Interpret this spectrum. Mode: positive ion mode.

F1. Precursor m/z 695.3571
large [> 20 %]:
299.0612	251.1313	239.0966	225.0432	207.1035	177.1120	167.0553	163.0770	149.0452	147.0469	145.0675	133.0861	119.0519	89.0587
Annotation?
Low-mass fragments fit 89.0587 C4H9O2+. Often a marker: 89.0587 (polyethylene glycol unit); isomers are possible. Retention time: 519 s.

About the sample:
Sample origin: Homo sapiens
Mass spectrometer: maXis
Study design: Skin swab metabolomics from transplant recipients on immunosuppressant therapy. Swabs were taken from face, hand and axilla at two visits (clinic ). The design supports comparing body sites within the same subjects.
Material: hand skin swab
Method: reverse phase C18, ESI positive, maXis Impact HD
Side: Right
Treatment: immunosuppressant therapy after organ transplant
Extract: methanol 100%
Time: lab visit
Clinical group: transplant recipients, chronic illness
Data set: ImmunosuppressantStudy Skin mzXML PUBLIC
